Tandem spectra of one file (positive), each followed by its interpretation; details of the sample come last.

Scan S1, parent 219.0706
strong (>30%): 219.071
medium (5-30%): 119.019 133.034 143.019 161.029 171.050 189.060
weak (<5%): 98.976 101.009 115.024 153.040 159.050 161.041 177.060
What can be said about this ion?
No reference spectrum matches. No formula scored well. Neutral losses: CH2O to 189.060, C2H4O2 to 159.050. Eluted at 164 s.

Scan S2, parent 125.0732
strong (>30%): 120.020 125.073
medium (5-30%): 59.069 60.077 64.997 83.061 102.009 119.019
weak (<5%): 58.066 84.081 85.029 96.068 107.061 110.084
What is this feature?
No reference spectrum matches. No formula scored well. Small ions: 83.061 C4H7N2+, 58.066 C3H8N+. Eluted at 147 s.

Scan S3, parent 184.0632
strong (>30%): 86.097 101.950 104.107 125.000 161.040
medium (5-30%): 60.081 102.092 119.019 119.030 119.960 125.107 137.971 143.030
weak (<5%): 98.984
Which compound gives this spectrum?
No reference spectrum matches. No formula scored well. Neutral losses: SO3 to 104.107. Small ions: 104.107 C5H14NO+, 102.092 C5H12NO+, 86.097 C5H12N+, 60.081 C3H10N+. Eluted at 182 s.

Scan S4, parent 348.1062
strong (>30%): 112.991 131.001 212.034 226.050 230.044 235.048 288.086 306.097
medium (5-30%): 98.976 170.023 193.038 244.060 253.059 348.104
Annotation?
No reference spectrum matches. No formula scored well. Neutral losses: C2H2O to 306.097, C2H4O2 to 288.086. Eluted at 174 s.

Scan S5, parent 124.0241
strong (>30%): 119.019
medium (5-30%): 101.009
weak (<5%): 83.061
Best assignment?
Probably not a sample metabolite as such: magnesium adduct ion, MgC4H6NO2+. This scan alone may not settle the call. Estimated probability 0.89. Eluted at 212 s.

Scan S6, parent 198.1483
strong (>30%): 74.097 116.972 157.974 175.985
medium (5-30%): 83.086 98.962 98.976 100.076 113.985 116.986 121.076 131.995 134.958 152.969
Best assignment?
The ion is C11H20NO2+. Much of the strong signal is not assigned to this ion. Eluted at 228 s.

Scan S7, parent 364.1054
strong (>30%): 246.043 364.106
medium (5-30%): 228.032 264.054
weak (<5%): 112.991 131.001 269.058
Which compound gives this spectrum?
C17H19ClN3O4+; most likely C17H18ClN3O4 as [M+H]+. No structure assigned. Estimated probability 0.76. Eluted at 164 s.
Peak formulas, by exact mass: 364.106 precursor; 264.054 C12H11ClN3O2+; 246.043 C12H9ClN3O+; 228.032 C12H7ClN3+; 131.001 C4H4ClN2O+
Structure candidates for C17H18ClN3O4 [M+H]+, most likely first: Cc1ccnc(N(C(=O)OC(C)(C)C)c2ccc(Cl)c(C(=O)O)c2)n1: 0.22; CC(C)(C)OC(=O)Nc1cnc(-c2cccc(Cl)c2)n(CC=O)c1=O: 0.05; other: 0.73

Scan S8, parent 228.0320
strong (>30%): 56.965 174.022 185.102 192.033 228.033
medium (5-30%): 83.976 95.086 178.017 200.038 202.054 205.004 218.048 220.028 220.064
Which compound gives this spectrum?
Probably not a sample metabolite as such: calcium adduct ion, CaC11H10NO2+. Estimated probability 0.78. Eluted at 153 s.

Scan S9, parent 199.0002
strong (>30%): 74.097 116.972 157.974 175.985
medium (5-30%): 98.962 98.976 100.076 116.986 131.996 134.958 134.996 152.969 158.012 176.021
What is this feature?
Reads as inorganic or metal-containing ion. Estimated probability 0.80. Eluted at 189 s.

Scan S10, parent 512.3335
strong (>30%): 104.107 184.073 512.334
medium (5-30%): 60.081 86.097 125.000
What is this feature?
A weak lead: LPC 16:0;O, C24H50NO8P, [M+H]+. Estimated probability 0.99. Eluted at 228 s.
Peak formulas, by exact mass: 512.334 precursor; 184.073 C5H15NO4P+; 125.000 C2H6O4P+; 104.107 C5H14NO+; 86.097 C5H12N+; 60.081 C3H10N+

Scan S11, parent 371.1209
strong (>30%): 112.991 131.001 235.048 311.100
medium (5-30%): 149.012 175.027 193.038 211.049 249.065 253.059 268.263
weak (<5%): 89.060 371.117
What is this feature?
Probably not a sample metabolite as such: calcium adduct ion, CaC12H27O10+. Estimated probability 0.70. Eluted at 168 s.

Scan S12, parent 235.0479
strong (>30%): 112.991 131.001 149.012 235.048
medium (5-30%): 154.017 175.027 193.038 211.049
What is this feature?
Probably not a sample metabolite as such: calcium adduct ion, CaC7H15O6+. Estimated probability 0.90. Eluted at 167 s.

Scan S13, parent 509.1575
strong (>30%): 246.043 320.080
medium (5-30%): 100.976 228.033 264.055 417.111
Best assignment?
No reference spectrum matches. Formula candidates: C23H29N2O9S+ 0.21. Eluted at 151 s.

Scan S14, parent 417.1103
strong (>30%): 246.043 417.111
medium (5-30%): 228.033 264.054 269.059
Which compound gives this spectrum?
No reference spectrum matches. Formula candidates: C20H21N2O6S+ 0.81; C23H18ClN4O2+ 0.11. The first would be C20H20N2O6S as [M+H]+. Under C20H21N2O6S+: fragment formulas: 264.054 C9H14NO6S+, 246.043 C9H12NO5S+, 228.033 C9H10NO4S+. Eluted at 151 s.

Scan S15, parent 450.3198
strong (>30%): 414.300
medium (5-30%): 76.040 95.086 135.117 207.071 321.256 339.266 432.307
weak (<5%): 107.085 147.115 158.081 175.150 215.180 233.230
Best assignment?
Ion formula probably C26H44NO5+. This ion alone may not settle the call. Estimated probability 0.67. Eluted at 217 s.
Peak formulas, by exact mass: 414.300 C26H40NO3+ (loss of 2 H2O); 158.081 C7H12NO3+; 135.117 C10H15+; 95.086 C7H11+; 76.040 C2H6NO2+

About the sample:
Species: Homo sapiens
Instrument: Q-Exactive HF
Treatment: before mindfulness training (control)
Time: before training
Title: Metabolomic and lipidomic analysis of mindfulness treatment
